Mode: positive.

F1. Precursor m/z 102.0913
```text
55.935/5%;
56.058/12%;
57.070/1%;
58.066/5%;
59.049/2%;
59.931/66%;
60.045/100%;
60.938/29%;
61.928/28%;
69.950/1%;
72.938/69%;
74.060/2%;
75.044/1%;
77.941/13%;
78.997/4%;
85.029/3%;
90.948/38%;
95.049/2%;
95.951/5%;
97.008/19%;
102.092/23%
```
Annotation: Composition C5H12NO+; not identified further. Some main peaks are unassigned, so the spectrum may be mixed.

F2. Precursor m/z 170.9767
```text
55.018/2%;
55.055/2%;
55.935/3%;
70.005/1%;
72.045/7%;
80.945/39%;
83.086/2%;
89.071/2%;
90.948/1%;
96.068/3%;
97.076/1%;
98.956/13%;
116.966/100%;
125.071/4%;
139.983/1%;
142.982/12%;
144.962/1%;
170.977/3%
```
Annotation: Likely inorganic or metal-containing ion.

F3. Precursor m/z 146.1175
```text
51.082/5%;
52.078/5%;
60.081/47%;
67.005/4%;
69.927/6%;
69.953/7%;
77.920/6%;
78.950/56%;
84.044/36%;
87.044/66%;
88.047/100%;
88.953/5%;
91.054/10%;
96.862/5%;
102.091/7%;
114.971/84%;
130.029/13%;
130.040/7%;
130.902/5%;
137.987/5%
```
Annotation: Composition C7H16NO2+; not identified further. Some main peaks are unassigned, so the spectrum may be mixed.

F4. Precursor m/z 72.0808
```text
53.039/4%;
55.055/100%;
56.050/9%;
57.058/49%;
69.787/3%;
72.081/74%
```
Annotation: C4H10N+; most likely C4H9N as [M+H]+. No structure assigned.
Peak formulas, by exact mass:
55.055 C4H7+ (NH3 lost)
56.050 C3H6N+ (CH4 lost)
72.081 precursor
Chance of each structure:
Pyrrolidine, C1CCNC1 as [M+H]+ 0.42
1-amino-2-methylpropan-2-ol, CC(C)(O)CN as [M+H-H2O]+ 0.05
not listed 0.53

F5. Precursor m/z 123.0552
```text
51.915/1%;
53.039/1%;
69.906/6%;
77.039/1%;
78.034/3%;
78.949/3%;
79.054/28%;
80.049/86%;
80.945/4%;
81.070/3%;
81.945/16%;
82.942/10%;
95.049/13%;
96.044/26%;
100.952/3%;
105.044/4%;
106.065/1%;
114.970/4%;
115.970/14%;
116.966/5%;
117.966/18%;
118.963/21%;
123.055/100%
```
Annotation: C6H7N2O+; most likely C6H6N2O as [M+H]+. No structure assigned.

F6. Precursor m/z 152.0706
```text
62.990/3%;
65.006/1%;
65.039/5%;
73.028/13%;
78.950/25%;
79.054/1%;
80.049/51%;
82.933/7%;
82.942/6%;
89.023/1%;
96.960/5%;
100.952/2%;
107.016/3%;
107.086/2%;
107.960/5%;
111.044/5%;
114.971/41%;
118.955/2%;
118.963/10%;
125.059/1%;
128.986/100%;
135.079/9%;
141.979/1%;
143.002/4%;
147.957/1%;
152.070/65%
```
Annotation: Composition C8H10NO2+; not identified further. Some main peaks are unassigned, so the spectrum may be mixed.

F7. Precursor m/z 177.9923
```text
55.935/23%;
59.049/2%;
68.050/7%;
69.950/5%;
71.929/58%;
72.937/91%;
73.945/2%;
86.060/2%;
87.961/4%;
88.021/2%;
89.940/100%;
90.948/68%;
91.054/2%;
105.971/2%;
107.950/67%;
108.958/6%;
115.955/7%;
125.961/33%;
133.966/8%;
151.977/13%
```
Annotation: Likely inorganic or metal-containing ion.

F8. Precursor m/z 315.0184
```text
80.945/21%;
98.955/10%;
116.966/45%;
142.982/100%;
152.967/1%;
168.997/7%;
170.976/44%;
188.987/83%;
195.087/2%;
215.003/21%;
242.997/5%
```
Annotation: Likely inorganic or metal-containing ion.

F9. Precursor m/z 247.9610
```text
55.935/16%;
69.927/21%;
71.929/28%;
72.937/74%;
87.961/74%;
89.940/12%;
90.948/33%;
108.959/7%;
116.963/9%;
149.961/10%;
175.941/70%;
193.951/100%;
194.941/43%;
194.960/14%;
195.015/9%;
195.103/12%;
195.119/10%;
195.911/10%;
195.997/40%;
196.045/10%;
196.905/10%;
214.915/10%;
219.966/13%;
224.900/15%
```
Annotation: Likely inorganic or metal-containing ion.

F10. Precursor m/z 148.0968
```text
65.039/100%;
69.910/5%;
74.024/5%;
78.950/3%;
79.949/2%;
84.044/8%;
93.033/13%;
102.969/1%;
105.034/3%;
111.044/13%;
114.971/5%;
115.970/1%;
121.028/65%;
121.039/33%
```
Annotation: Composition C6H14NO3+; not identified further. Some main peaks are unassigned, so the spectrum may be mixed.

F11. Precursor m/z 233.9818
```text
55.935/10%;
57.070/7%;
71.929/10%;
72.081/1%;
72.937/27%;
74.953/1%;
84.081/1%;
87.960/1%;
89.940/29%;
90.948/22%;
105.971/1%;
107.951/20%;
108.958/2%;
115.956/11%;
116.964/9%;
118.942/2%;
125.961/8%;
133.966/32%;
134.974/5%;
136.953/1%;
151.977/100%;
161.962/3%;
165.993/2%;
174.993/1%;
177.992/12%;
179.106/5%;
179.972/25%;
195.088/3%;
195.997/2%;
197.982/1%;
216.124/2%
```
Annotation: Likely inorganic or metal-containing ion.

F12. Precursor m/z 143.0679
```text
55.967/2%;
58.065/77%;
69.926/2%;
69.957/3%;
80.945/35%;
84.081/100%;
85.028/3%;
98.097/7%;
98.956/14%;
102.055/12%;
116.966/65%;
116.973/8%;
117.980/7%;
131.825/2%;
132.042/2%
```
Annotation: Low-mass fragments fit 102.055 C4H8NO2+.

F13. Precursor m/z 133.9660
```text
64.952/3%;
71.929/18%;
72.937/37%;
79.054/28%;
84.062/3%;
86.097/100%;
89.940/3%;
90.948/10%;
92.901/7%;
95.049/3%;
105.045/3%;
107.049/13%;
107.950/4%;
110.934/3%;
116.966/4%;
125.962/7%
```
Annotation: Unknown.

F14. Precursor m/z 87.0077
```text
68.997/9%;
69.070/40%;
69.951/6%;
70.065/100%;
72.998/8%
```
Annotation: No confident match or formula.

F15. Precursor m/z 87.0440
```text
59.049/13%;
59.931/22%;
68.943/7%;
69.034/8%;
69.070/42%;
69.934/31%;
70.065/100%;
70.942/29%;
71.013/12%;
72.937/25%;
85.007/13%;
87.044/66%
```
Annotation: Mass differences fit CO to 59.049. Low-mass fragments fit 71.013 C3H3O2+, 69.034 C4H5O+, 59.049 C3H7O+.

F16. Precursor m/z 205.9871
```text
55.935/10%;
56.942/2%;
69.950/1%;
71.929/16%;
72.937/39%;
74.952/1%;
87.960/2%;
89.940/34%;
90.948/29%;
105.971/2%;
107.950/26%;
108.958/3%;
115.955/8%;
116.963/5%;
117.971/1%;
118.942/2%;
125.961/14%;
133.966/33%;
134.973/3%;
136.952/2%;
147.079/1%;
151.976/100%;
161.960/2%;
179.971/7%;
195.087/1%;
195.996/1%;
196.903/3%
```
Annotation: Likely inorganic or metal-containing ion.
